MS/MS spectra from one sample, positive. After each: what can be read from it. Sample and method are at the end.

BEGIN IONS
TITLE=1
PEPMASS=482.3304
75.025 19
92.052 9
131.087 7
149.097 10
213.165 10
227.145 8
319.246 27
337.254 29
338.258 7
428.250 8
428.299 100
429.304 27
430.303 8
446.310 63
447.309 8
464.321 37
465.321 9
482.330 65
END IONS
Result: [M+H]+ of C27H47NO4S; a weak lead is CSCCNC(=O)CCC(C)C1CCC2C3C(O)CC4CC(O)CCC4(C)C3CC(O)C12C or something close to it. Likely class: Steroids and steroid derivatives. Estimated probability 0.52. Retention 5.9 min.
Fragment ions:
- 92.052 C3H10NS+
- 131.087 C10H11+
- 149.097 C10H13O+
- 213.165 C16H21+
- 227.145 C16H19O+
- 337.254 C24H33O+
- 428.299 C27H42NOS+ (3 H2O lost)
- 446.310 C27H44NO2S+ (2 H2O lost)
- 464.321 C27H46NO3S+ (H2O lost)
- 482.330 precursor
Ranked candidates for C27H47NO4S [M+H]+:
- CSCCNC(=O)CCC(C)C1CCC2C3C(O)CC4CC(O)CCC4(C)C3CC(O)C12C, p=41%
- CSCCNC(=O)CCC(C)C1CCC2C3C(O)C(O)C4CC(O)CCC4(C)C3CCC12C, p=12%
- none of these, p=47%

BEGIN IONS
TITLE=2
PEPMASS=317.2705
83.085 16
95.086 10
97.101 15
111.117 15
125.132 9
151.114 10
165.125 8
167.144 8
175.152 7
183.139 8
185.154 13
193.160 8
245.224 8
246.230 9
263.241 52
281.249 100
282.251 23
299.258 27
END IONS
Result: [M+H]+ of C18H36O4; a weak lead is 10,12-dihydroxyoctadecanoic acid, CCCCCCC(O)CC(O)CCCCCCCCC(=O)O or something close to it. Likely class: Fatty Acyls. Estimated probability 0.51. Retention 5.9 min.
Fragment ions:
- 83.085 C6H11+
- 95.086 C7H11+
- 97.101 C7H13+
- 111.117 C8H15+
- 125.132 C9H17+
- 167.144 C11H19O+
- 185.154 C11H21O2+
- 281.249 C18H33O2+ (2 H2O lost)
- 299.258 C18H35O3+ (H2O lost)
Ranked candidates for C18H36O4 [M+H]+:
- 9,10-Dihydroxystearic acid, CCCCCCCCC(O)C(O)CCCCCCCC(=O)O, p=11%
- 10,13-dihydroxyoctadecanoic acid, CCCCCC(O)CCC(O)CCCCCCCCC(=O)O, p=8%
- 8,11-dihydroxyoctadecanoic acid, CCCCCCCC(O)CCC(O)CCCCCCC(=O)O, p=6%
- 10,12-dihydroxyoctadecanoic acid, CCCCCCC(O)CC(O)CCCCCCCCC(=O)O, p=6%
- 9,12-dihydroxy stearic acid, CCCCCCC(O)CCC(O)CCCCCCCC(=O)O, p=5%
- none of these, p=64%

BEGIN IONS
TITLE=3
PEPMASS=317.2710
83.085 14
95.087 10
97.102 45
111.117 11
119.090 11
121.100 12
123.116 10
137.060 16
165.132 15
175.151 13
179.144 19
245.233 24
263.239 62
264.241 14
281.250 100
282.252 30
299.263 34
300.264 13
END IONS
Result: The ion is C18H37O4+. A better scan would help confirm this. Estimated probability 0.97. Retention 6.0 min.
Fragment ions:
- 83.085 C6H11+
- 95.087 C7H11+
- 97.102 C7H13+
- 111.117 C8H15+
- 263.239 C18H31O+ (3 H2O lost)
- 281.250 C18H33O2+ (2 H2O lost)
Ranked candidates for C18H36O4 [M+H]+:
- 9,10-Dihydroxystearic acid, CCCCCCCCC(O)C(O)CCCCCCCC(=O)O, p=23%
- 12,17-dihydroxyoctadecanoic acid, CC(O)CCCCC(O)CCCCCCCCCCC(=O)O, p=5%
- 4,14-dihydroxy-octadecanoic acid, CCCCC(O)CCCCCCCCCC(O)CCC(=O)O, p=4%
- 12,13-dihydroxy stearic acid, CCCCCC(O)C(O)CCCCCCCCCCC(=O)O, p=4%
- none of these, p=64%

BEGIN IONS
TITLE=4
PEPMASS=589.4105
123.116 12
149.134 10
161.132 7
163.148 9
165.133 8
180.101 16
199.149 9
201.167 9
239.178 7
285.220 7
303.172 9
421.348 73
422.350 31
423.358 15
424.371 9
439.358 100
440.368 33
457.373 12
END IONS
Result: C35H57O7+; most likely C35H56O7 as [M+H]+. No structure assigned. Estimated probability 0.72. Retention 6.0 min.
Fragment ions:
- 149.134 C11H17+
- 163.148 C12H19+
- 199.149 C15H19+
- 201.167 C15H21+
- 421.348 C30H45O+
- 439.358 C30H47O2+
- 457.373 C30H49O3+

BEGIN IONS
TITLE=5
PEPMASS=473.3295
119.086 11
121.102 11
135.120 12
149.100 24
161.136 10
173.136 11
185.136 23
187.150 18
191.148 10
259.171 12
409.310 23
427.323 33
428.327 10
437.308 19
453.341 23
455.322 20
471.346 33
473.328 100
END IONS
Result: Tentative composition C29H45O5+. Retention 6.0 min.

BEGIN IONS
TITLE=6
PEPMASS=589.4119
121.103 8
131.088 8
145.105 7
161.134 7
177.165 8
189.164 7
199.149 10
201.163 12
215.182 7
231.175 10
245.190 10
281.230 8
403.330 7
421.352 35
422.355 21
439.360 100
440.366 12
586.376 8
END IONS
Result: C35H57O7+; most likely C35H56O7 as [M+H]+. No structure assigned. Estimated probability 0.70. Retention 6.0 min.
Fragment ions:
- 121.103 C9H13+
- 161.134 C12H17+
- 177.165 C13H21+
- 189.164 C14H21+
- 199.149 C15H19+
- 201.163 C15H21+
- 215.182 C16H23+
- 231.175 C16H23O+
- 245.190 C17H25O+
- 281.230 C21H29+
- 439.360 C30H47O2+

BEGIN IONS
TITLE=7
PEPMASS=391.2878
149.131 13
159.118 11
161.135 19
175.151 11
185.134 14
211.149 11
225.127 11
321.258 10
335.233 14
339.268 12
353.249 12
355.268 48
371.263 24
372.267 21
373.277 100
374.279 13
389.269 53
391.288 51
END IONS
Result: Tentative composition C24H39O4+. Estimated probability 0.63. Retention 6.1 min.
Fragment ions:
- 159.118 C12H15+
- 161.135 C12H17+
- 185.134 C14H17+
- 211.149 C16H19+
- 355.268 C24H35O2+ (2 H2O lost)
- 373.277 C24H37O3+ (H2O lost)
- 391.288 precursor

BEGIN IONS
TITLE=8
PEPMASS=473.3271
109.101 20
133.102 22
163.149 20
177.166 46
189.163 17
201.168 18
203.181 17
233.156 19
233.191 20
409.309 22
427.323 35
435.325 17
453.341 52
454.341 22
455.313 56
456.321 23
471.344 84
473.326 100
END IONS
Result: The ion is C29H45O5+. Retention 6.1 min.

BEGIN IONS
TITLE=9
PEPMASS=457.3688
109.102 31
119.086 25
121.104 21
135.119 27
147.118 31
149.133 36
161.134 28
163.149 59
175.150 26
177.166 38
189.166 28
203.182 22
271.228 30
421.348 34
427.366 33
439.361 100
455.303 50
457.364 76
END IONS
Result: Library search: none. No confident formula. Precursor loses H2O to 439.361, 2 H2O to 421.348. Low-mass fragments fit 161.134 C12H17+, 149.133 C11H17+, 147.118 C11H15+, 135.119 C10H15+, 109.102 C8H13+. Retention 6.1 min.

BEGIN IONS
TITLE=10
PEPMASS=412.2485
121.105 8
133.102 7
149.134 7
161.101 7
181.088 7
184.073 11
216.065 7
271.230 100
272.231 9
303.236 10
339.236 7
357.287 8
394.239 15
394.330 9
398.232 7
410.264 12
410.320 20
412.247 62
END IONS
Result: Tentative composition C18H39NO7P+. Estimated probability 0.75. Retention 6.1 min.
Fragment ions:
- 133.102 C10H13+
- 149.134 C11H17+
- 181.088 C10H13O3+
- 184.073 C5H15NO4P+
- 271.230 C16H31O3+
- 394.239 C18H37NO6P+ (H2O lost)
- 398.232 C17H37NO7P+ (CH2 lost)
- 412.247 precursor

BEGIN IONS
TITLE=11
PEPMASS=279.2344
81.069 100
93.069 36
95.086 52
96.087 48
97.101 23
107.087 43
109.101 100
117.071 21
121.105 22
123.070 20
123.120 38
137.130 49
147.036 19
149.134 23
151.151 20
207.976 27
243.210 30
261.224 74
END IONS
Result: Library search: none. No confident formula. Precursor loses H2O to 261.224. Low-mass fragments fit 149.134 C11H17+, 107.087 C8H11+, 97.101 C7H13+, 95.086 C7H11+. Retention 6.1 min.

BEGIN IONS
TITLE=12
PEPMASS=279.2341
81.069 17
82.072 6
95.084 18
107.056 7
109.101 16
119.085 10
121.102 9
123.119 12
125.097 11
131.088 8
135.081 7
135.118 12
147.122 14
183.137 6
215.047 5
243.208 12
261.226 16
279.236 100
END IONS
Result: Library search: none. No confident formula. Low-mass fragments fit 135.118 C10H15+, 121.102 C9H13+. Retention 6.2 min.

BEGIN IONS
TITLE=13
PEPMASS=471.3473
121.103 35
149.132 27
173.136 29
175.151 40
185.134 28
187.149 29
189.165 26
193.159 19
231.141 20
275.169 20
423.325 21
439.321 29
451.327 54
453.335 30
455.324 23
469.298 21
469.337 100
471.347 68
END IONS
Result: The ion is C30H47O4+. Estimated probability 0.97. Retention 6.2 min.
Fragment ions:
- 121.103 C9H13+
- 149.132 C11H17+
- 175.151 C13H19+
- 185.134 C14H17+
- 187.149 C14H19+
- 189.165 C14H21+
- 193.159 C13H21O+
- 231.141 C15H19O2+
- 423.325 C29H43O2+ (CH4O2 lost)
- 439.321 C29H43O3+ (CH4O lost)
- 453.335 C30H45O3+ (H2O lost)
- 471.347 precursor

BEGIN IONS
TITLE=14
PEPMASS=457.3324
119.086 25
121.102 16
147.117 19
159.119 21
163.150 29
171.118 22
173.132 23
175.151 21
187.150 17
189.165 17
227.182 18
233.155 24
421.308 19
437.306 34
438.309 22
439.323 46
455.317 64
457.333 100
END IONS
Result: C29H45O4+; most likely C29H44O4 as [M+H]+. No structure assigned. Estimated probability 0.84. Retention 6.2 min.
Fragment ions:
- 119.086 C9H11+
- 121.102 C9H13+
- 147.117 C11H15+
- 159.119 C12H15+
- 163.150 C12H19+
- 171.118 C13H15+
- 173.132 C13H17+
- 187.150 C14H19+
- 189.165 C14H21+
- 227.182 C17H23+
- 233.155 C15H21O2+
- 439.323 C29H43O3+ (H2O lost)
- 457.333 precursor
Ranked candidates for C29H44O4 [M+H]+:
- 30-Norhederagenin, C=C1CCC2(C(=O)O)CCC3(C)C(=CCC4C5(C)CCC(O)C(C)(CO)C5CCC43C)C2C1, p=27%
- CC(=O)C1CCC2(C(=O)O)CCC3(C)C(CCC4C5(C)CCC(=O)C(C)(C)C5CCC43C)C12, p=4%
- CC1=C2C3=CCC4C5(C)CC(O)C(O)C(C)C5CCC4(C)C3(C)CCC2(C(=O)O)CCC1C, p=3%
- none of these, p=66%

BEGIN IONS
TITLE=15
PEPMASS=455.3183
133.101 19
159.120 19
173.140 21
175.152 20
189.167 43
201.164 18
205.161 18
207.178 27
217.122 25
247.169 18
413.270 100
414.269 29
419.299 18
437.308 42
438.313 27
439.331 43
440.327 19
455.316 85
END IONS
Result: Tentative composition C29H43O4+. Estimated probability 0.57. Retention 6.3 min.
Fragment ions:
- 133.101 C10H13+
- 201.164 C15H21+
- 205.161 C14H21O+
- 217.122 C14H17O2+
- 247.169 C16H23O2+
- 413.270 C26H37O4+ (C3H6 lost)
- 419.299 C29H39O2+ (2 H2O lost)
- 437.308 C29H41O3+ (H2O lost)
- 455.316 precursor

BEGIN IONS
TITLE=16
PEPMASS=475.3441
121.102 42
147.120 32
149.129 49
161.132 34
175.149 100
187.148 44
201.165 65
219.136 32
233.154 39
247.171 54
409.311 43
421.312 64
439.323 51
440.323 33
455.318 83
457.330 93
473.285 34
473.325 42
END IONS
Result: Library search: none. No confident formula. Precursor loses 2 H2O to 439.323, 3 H2O to 421.312. Low-mass fragments fit 121.102 C9H13+. Retention 6.3 min.

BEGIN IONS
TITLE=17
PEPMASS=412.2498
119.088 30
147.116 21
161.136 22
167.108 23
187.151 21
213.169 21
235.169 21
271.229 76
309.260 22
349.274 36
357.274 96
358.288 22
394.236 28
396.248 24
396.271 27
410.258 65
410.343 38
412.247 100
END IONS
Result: The ion is C18H39NO7P+. A better scan would help confirm this. Retention 6.3 min.

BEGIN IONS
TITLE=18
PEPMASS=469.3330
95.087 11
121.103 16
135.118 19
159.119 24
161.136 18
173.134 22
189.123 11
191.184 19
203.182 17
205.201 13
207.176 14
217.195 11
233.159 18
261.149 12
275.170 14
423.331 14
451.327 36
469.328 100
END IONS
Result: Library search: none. No confident formula. Precursor loses H2O to 451.327, CH2O2 to 423.331. Low-mass fragments fit 173.134 C13H17+, 135.118 C10H15+, 121.103 C9H13+, 95.087 C7H11+. Retention 6.3 min.

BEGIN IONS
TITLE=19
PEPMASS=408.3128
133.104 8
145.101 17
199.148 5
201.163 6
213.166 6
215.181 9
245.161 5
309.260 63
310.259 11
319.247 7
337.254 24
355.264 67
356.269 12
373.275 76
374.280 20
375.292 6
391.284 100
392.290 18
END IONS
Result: Tentatively 12-Ketolithocholic acid, CC(CCC(=O)O)C1CCC2C3CCC4CC(O)CCC4(C)C3CC(=O)C12C (C24H38O4, [M+NH4]+). Estimated probability 0.56. Retention 6.3 min.
Fragment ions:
- 145.101 C11H13+
- 199.148 C15H19+
- 201.163 C15H21+
- 213.166 C16H21+
- 215.181 C16H23+
- 309.260 C23H33+ (CH9NO4 lost)
- 337.254 C24H33O+ (H9NO3 lost)
- 355.264 C24H35O2+ (2 H2O + NH3 lost)
- 373.275 C24H37O3+ (H2O + NH3 lost)
- 391.284 C24H39O4+ (NH3 lost)
Ranked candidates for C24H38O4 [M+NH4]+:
- 12-Ketolithocholic acid, CC(CCC(=O)O)C1CCC2C3CCC4CC(O)CCC4(C)C3CC(=O)C12C, p=56%
- 7beta-Hydroxy-12-oxo-5beta-cholan-24-oic Acid, CC(CCC(=O)O)C1CCC2C3C(O)CC4CCCCC4(C)C3CC(=O)C12C, p=7%
- 3a,7k-chenodeoxy-cholic-acid, CC(CCC(=O)O)C1CCC2C3C(=O)CC4CC(O)CCC4(C)C3CCC12C, p=6%
- none of these, p=31%

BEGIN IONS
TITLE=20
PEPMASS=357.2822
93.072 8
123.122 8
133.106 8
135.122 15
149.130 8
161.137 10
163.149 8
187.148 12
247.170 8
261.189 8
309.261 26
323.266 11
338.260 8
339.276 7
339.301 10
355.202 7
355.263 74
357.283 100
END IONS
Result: The ion is C24H37O2+. A better scan would help confirm this. Retention 6.3 min.

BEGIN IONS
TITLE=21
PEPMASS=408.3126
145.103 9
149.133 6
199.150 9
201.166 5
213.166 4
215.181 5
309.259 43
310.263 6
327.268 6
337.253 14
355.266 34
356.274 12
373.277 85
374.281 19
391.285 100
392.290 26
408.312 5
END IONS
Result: Tentatively 12-Ketolithocholic acid, CC(CCC(=O)O)C1CCC2C3CCC4CC(O)CCC4(C)C3CC(=O)C12C (C24H38O4, [M+NH4]+). Estimated probability 0.55. Retention 6.3 min.
Fragment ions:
- 145.103 C11H13+
- 149.133 C11H17+
- 199.150 C15H19+
- 201.166 C15H21+
- 213.166 C16H21+
- 215.181 C16H23+
- 309.259 C23H33+ (CH9NO4 lost)
- 327.268 C23H35O+ (CH7NO3 lost)
- 337.253 C24H33O+ (H9NO3 lost)
- 355.266 C24H35O2+ (2 H2O + NH3 lost)
- 373.277 C24H37O3+ (H2O + NH3 lost)
- 391.285 C24H39O4+ (NH3 lost)
- 408.312 precursor
Ranked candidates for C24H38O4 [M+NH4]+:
- 12-Ketolithocholic acid, CC(CCC(=O)O)C1CCC2C3CCC4CC(O)CCC4(C)C3CC(=O)C12C, p=55%
- 7beta-Hydroxy-12-oxo-5beta-cholan-24-oic Acid, CC(CCC(=O)O)C1CCC2C3C(O)CC4CCCCC4(C)C3CC(=O)C12C, p=7%
- 3a,7k-chenodeoxy-cholic-acid, CC(CCC(=O)O)C1CCC2C3C(=O)CC4CC(O)CCC4(C)C3CCC12C, p=6%
- none of these, p=32%

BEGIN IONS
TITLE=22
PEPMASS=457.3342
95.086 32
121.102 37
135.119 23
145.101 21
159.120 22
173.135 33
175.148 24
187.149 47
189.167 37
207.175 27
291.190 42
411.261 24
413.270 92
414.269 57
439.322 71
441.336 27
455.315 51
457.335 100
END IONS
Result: The ion is C29H45O4+. A better scan would help confirm this. Estimated probability 0.96. Retention 6.3 min.
Fragment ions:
- 95.086 C7H11+
- 121.102 C9H13+
- 145.101 C11H13+
- 173.135 C13H17+
- 175.148 C13H19+
- 187.149 C14H19+
- 207.175 C14H23O+
- 413.270 C26H37O4+ (C3H8 lost)
- 439.322 C29H43O3+ (H2O lost)
- 457.335 precursor

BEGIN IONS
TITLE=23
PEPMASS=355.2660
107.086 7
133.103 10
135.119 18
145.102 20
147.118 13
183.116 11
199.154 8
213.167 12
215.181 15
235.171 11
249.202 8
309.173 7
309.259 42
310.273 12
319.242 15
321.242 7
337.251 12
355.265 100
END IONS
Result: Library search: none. No confident formula. Low-mass fragments fit 147.118 C11H15+, 145.102 C11H13+, 135.119 C10H15+, 133.103 C10H13+. Retention 6.3 min.

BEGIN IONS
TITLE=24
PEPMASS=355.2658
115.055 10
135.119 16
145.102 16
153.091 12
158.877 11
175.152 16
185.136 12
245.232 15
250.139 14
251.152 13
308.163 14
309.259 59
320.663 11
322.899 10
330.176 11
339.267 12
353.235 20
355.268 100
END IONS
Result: Tentative composition C24H35O2+. Retention 6.4 min.

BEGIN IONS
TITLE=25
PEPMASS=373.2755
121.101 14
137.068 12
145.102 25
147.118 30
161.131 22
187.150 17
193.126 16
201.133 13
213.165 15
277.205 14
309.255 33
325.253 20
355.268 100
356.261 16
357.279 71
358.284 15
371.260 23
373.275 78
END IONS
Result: Tentative composition C24H37O3+. Retention 6.4 min.

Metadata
Organism or sample type: Mus musculus
Instrument: maXis
This injection: method: reverse phase C18, ESI positive, maXis Impact HD; strain: C57Bl/6; health: CD8KO; genotype: Cd8a knockout; extract: ethanol-water (9:1); time: 6 months; treatment: normal chow diet; antibiotics: none; material: feces
Study: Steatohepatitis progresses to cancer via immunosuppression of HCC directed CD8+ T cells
